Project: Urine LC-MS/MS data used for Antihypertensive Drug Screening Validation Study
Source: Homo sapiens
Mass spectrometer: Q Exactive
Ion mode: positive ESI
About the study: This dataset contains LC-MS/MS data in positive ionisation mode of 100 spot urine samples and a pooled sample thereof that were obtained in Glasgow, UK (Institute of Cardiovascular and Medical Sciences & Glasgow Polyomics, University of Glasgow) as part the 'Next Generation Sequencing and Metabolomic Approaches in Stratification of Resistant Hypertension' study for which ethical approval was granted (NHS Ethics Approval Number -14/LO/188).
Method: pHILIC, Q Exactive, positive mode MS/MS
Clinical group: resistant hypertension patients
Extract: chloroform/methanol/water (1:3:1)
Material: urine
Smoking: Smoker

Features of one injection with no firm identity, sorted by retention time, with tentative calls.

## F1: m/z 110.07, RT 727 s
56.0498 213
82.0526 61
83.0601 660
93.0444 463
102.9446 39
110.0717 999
Fragments with one fitting formula: 93.0444 C5H5N2+, 83.0601 C4H7N2+, 56.0498 C3H6N+.

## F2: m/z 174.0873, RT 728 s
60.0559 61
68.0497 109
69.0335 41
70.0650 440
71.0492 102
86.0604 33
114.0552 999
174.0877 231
Fragments with one fitting formula: 114.0552 C5H8NO2+, 71.0492 C4H7O+, 70.0650 C4H8N+, 68.0497 C4H6N+. Possible markers: 70.0650 (proline immonium).

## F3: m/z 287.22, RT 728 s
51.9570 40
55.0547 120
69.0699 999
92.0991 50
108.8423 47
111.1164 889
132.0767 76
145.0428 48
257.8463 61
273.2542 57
Fragments with one fitting formula: 111.1164 C8H15+, 69.0699 C5H9+, 55.0547 C4H7+.

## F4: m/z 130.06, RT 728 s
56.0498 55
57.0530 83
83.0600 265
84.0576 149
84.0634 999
Fragments with one fitting formula: 83.0600 C4H7N2+, 56.0498 C3H6N+.

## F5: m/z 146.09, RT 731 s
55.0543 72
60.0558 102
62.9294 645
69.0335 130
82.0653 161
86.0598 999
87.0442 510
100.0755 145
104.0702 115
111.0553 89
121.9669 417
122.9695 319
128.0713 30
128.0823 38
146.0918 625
Fragments with one fitting formula: 104.0702 C4H10NO2+.

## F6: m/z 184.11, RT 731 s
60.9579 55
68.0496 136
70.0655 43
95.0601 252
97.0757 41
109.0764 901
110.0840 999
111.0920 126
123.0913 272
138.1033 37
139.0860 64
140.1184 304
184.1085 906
Fragments with one fitting formula: 140.1184 C7H14N3+, 111.0920 C6H11N2+, 109.0764 C6H9N2+, 68.0496 C4H6N+.

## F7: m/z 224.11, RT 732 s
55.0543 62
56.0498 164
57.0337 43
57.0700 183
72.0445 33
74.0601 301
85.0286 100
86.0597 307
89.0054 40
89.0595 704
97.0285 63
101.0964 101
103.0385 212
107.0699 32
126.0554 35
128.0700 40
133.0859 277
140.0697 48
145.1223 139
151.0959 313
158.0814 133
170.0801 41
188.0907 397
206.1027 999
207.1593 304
Fragments with one fitting formula: 86.0597 C4H8NO+, 74.0601 C3H8NO+, 57.0700 C4H9+, 56.0498 C3H6N+, 55.0543 C4H7+.

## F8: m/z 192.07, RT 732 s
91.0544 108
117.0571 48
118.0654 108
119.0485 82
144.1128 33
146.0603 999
Fragments with one fitting formula: 118.0654 C8H8N+.

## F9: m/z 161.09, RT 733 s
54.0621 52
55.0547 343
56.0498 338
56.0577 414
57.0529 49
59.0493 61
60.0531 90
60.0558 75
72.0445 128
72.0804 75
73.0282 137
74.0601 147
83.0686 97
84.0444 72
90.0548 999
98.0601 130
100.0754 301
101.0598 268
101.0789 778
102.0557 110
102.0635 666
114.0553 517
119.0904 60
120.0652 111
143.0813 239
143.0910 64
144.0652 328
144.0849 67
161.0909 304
Fragments with one fitting formula: 144.0652 C6H10NO3+, 143.0813 C6H11N2O2+, 120.0652 C4H10NO3+, 100.0754 C5H10NO+, 90.0548 C3H8NO2+, 73.0282 C3H5O2+, 72.0804 C4H10N+.

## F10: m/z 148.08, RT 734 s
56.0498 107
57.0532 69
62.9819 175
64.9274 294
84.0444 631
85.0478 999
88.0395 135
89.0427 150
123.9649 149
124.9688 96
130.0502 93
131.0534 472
Tentative composition C5H11N2O3+. The selected precursor is its M+1 isotope peak.

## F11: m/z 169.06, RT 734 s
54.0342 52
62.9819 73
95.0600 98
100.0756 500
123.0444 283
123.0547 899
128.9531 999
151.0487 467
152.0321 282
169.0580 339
Fragments with one fitting formula: 123.0444 C7H7O2+, 100.0756 C5H10NO+, 95.0600 C5H7N2+, 54.0342 C3H4N+.

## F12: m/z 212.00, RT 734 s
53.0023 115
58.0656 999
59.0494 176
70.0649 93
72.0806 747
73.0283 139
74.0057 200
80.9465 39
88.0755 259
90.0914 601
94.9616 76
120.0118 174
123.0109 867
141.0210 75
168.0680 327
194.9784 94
Unknown.

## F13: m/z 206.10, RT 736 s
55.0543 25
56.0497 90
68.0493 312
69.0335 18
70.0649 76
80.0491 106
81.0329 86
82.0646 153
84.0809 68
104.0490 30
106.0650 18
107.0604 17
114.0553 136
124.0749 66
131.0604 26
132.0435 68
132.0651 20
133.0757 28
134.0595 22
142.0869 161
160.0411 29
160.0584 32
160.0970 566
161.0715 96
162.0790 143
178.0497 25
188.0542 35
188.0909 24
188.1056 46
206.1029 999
Fragments with one fitting formula: 104.0490 C7H6N+, 80.0491 C5H6N+, 70.0649 C4H8N+, 68.0493 C4H6N+, 56.0497 C3H6N+.

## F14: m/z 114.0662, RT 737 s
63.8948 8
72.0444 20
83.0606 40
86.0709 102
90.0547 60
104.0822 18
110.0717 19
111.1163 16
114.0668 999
Fragments with one fitting formula: 86.0709 C3H8N3+, 83.0606 C4H7N2+, 72.0444 C3H6NO+.

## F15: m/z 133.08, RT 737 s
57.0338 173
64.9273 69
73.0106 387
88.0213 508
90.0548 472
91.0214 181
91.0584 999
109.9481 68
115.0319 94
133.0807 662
Ion formula C4H10N3O2+; adduct and structure open. The selected precursor is its M+1 isotope peak.

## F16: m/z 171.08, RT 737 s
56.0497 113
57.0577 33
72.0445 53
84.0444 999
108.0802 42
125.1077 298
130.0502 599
Unassigned.
